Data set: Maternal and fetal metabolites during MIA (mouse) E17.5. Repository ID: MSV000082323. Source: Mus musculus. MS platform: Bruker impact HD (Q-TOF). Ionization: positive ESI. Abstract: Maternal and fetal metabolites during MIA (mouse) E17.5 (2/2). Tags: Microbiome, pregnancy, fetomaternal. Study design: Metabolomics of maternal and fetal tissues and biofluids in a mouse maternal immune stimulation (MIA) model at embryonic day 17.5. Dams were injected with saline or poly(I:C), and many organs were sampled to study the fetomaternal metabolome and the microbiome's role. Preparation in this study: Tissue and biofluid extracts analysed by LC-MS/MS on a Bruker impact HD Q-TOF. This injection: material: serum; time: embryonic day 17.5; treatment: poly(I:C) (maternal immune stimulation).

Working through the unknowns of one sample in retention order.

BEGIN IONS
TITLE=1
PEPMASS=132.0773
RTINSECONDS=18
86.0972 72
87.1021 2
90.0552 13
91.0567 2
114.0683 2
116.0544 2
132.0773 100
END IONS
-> Ion formula C4H10N3O2+; adduct and structure open.

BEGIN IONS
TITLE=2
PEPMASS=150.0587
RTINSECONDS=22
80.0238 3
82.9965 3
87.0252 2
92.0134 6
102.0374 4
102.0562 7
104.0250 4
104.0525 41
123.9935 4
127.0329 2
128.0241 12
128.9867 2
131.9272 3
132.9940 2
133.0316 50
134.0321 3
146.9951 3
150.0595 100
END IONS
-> [M+H]+ of C5H11NO2S, probably Methionine, CSCCC(N)C(=O)O. Class: Carboxylic acids and derivatives. A better scan would help confirm this. Estimated probability 0.81.
Peaks:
- 82.9965 C4H3S+ (loss of CH9NO2)
- 102.0374 C4H8NS+ (loss of CH4O2)
- 102.0562 C4H8NO2+ (loss of CH4S)
- 104.0525 C4H10NS+ (loss of CH2O2)
- 133.0316 C5H9O2S+ (loss of NH3)
- 150.0595 C5H12NO2S+ (precursor)
Chance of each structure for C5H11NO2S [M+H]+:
- 0.81 Methionine, CSCCC(N)C(=O)O
- 0.19 none of these

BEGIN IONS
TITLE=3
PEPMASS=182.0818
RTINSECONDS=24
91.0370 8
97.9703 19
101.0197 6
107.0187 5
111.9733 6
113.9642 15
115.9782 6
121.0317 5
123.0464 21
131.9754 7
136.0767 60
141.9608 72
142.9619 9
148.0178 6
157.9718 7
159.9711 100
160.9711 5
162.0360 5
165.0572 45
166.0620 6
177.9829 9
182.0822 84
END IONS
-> Ion formula C9H12NO3+; adduct and structure open. A better scan would help confirm this. Much of the strong signal is not assigned to this ion.

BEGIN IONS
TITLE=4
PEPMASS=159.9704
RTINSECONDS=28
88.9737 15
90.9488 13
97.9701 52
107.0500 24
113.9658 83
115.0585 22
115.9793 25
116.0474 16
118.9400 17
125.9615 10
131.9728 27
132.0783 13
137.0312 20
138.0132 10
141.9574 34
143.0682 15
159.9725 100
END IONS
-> Likely inorganic or metal-containing ion. Estimated probability 0.80.

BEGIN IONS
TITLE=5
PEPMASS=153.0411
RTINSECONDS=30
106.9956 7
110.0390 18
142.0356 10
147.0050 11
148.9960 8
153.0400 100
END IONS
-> Best ion formula, uncertain: C5H5N4O2+.

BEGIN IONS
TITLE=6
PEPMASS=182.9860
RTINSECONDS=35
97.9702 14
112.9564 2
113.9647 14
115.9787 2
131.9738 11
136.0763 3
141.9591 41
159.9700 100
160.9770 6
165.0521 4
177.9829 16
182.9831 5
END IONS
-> Likely inorganic or metal-containing ion. Estimated probability 0.80.

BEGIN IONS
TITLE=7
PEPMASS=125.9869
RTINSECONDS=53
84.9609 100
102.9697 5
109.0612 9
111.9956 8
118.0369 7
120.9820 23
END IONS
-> Probably not a sample metabolite as such: calcium adduct ion, CaC3H4NO2+. Estimated probability 0.65.

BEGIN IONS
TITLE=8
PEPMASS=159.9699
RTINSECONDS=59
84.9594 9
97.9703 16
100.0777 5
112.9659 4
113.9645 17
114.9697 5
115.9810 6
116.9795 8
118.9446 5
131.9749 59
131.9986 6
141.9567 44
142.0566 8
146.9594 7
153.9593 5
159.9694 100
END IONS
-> Likely inorganic or metal-containing ion. Estimated probability 0.80.

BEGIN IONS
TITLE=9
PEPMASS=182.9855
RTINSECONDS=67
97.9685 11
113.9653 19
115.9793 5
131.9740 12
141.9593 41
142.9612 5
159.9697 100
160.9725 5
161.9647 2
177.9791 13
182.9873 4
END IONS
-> Likely inorganic or metal-containing ion. Estimated probability 0.80.

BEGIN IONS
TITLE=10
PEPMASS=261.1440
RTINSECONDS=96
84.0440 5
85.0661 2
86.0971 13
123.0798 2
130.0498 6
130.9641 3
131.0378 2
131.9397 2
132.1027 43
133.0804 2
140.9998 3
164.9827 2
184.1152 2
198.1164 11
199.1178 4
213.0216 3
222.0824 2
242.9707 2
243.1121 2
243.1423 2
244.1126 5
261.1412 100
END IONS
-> Losses from the precursor: C5H7NO3 to 132.1027. Tentative formulas, best first: C11H21N2O5+, score 0.12. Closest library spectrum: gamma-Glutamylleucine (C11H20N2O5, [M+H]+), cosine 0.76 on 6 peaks; too weak to name it.

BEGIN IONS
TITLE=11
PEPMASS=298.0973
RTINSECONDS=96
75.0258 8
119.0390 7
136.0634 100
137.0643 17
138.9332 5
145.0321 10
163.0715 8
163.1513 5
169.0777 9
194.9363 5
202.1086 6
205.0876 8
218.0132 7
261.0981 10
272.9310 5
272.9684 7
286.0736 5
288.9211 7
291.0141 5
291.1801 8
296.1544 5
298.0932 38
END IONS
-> [M+H]+ of C11H15N5O3S; best candidate, uncertain: 5'-methylthioadenosine, CSCC1OC(n2cnc3c(N)ncnc32)C(O)C1O. Class: 5'-deoxyribonucleosides. Estimated probability 0.58.
Peaks:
- 75.0258 C3H7S+
- 145.0321 C6H9O2S+ (loss of C5H7N5O)
- 202.1086 C10H12N5+ (loss of CH4O3S)
Chance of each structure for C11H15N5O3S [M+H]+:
- 0.58 5'-methylthioadenosine, CSCC1OC(n2cnc3c(N)ncnc32)C(O)C1O
- 0.07 CSC1C(O)C(CO)OC1n1cnc2c(N)ncnc21
- 0.35 none of these

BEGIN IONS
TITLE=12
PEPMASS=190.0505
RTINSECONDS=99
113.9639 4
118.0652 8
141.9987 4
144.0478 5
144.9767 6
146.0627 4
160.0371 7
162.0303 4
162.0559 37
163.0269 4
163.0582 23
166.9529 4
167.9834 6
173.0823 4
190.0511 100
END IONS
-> Likely formula C10H7NO3 ([M+H]+, ion C10H8NO3+).

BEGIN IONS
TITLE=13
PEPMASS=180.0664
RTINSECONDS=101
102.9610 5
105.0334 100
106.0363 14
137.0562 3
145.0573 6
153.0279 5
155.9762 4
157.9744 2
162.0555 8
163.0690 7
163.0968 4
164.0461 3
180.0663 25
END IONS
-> Ion formula C9H10NO3+; adduct and structure open. Class: Benzene and substituted derivatives. A better scan would help confirm this. Estimated probability 0.97.
Peaks:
- 105.0334 C7H5O+ (loss of C2H5NO2)
- 162.0555 C9H8NO2+ (loss of H2O)
- 180.0663 C9H10NO3+ (precursor)

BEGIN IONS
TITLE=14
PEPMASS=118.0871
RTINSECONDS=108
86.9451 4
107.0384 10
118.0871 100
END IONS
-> Best ion formula, uncertain: C5H12NO2+. A better scan would help confirm this.

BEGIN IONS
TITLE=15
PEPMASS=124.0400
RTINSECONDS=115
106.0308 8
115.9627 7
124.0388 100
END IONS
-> Best ion formula, uncertain: C6H6NO2+. A better scan would help confirm this.

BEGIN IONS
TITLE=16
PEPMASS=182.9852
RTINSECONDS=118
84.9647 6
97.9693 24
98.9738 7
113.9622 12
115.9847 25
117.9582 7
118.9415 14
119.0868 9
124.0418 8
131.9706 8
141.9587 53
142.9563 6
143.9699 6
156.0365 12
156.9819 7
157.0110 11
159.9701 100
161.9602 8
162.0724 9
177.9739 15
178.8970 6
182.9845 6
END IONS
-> Likely inorganic or metal-containing ion. Estimated probability 0.80.

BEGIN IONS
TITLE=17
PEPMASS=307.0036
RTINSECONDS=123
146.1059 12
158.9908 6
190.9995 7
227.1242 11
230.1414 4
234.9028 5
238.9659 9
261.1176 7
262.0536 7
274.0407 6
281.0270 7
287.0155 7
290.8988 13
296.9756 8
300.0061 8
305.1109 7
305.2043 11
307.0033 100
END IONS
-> Ion formula C10H9ClN4NaO2S+; adduct and structure open. Another ion of the same compound would help confirm this.

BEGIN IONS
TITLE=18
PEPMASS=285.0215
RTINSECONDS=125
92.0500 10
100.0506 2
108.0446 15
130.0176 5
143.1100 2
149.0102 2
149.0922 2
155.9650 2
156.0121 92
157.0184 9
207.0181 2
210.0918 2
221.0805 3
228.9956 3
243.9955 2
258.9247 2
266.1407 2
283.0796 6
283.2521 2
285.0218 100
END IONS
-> [M+H]+ of C10H9ClN4O2S; best candidate, uncertain: Sulfachloropyridazine, Nc1ccc(S(=O)(=O)Nc2ccc(Cl)nn2)cc1. Estimated probability 0.57.
Peaks:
- 92.0500 C6H6N+ (loss of C4H4ClN3O2S)
- 108.0446 C6H6NO+ (loss of C4H4ClN3OS)
- 130.0176 C4H5ClN3+ (loss of C6H5NO2S)
- 156.0121 C6H6NO2S+ (loss of C4H4ClN3)
- 285.0218 C10H10ClN4O2S+ (precursor)
Chance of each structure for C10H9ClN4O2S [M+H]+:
- 0.57 Sulfachloropyridazine, Nc1ccc(S(=O)(=O)Nc2ccc(Cl)nn2)cc1
- 0.04 Sulfaclozine, Nc1ccc(S(=O)(=O)Nc2cncc(Cl)n2)cc1
- 0.39 none of these

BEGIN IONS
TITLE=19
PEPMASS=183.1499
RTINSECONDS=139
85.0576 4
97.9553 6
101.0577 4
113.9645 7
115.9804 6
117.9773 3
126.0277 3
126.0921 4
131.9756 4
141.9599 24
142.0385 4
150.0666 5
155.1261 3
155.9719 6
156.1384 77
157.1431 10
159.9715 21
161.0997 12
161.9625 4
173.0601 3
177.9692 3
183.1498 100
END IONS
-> Likely formula C10H18N2O ([M+H]+, ion C10H19N2O+). A better scan would help confirm this. Estimated probability 0.75.
Peaks:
- 126.0921 C7H12NO+ (loss of C3H7N)
- 156.1384 C9H18NO+ (loss of HCN)
- 183.1498 C10H19N2O+ (precursor)

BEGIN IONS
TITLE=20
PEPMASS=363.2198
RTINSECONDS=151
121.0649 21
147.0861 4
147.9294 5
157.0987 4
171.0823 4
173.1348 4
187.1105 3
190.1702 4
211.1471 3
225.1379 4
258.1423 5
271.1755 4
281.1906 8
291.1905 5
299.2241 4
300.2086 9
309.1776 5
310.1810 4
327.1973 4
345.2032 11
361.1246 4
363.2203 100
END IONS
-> Ion formula C21H31O5+; adduct and structure open. A better scan would help confirm this.

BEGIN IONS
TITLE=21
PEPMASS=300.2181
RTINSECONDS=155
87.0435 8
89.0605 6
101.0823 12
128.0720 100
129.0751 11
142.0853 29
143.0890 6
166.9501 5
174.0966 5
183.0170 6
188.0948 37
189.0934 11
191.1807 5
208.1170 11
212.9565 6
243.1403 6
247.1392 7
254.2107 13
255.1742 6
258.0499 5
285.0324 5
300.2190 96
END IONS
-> Best ion formula, uncertain: C16H30NO4+. A better scan would help confirm this. Estimated probability 0.69.
Peaks:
- 87.0435 C4H7O2+
- 128.0720 C6H10NO2+ (loss of C10H20O2)
- 191.1807 C14H23+ (loss of C2H7NO4)
- 254.2107 C15H28NO2+ (loss of CH2O2)
- 300.2190 C16H30NO4+ (precursor)

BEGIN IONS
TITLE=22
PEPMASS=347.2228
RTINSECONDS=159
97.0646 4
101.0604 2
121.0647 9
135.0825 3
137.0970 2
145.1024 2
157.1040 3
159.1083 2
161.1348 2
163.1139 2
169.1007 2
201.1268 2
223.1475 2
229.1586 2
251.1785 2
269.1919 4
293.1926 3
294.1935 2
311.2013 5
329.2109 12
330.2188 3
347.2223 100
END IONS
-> [M+H]+ of C21H30O4; best candidate, uncertain: Corticosterone, CC12CCC(=O)C=C1CCC1C2C(O)CC2(C)C(C(=O)CO)CCC12. Class: Steroids and steroid derivatives. Estimated probability 0.63.
Peaks:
- 97.0646 C6H9O+
- 101.0604 C5H9O2+
- 121.0647 C8H9O+
- 137.0970 C9H13O+
- 145.1024 C11H13+
- 169.1007 C13H13+ (loss of C8H18O4)
- 201.1268 C14H17O+ (loss of C7H14O3)
- 229.1586 C16H21O+ (loss of C5H10O3)
- 251.1785 C19H23+ (loss of C2H8O4)
- 269.1919 C19H25O+ (loss of C2H6O3)
- 293.1926 C21H25O+ (loss of 3 H2O)
- 311.2013 C21H27O2+ (loss of 2 H2O)
- 329.2109 C21H29O3+ (loss of H2O)
- 347.2223 C21H31O4+ (precursor)
Chance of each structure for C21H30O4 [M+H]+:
- 0.63 Corticosterone, CC12CCC(=O)C=C1CCC1C2C(O)CC2(C)C(C(=O)CO)CCC12
- 0.12 21-Deoxycortisol, CC(=O)C1(O)CCC2C3CCC4=CC(=O)CCC4(C)C3C(O)CC21C
- 0.06 11alpha,15alpha-Dihydroxypregn-4-ene-3,20-dione, CC(=O)C1CC(O)C2C3CCC4=CC(=O)CCC4(C)C3C(O)CC12C
- 0.05 6beta-hydroxy-11-deoxycorticosterone, CC12CCC(=O)C=C1C(O)CC1C2CCC2(C)C(C(=O)CO)CCC12
- 0.03 CC12CC(O)C3C(CCC4=CC(=O)CCC43C)C1CC(O)C2=CCO
- 0.11 none of these
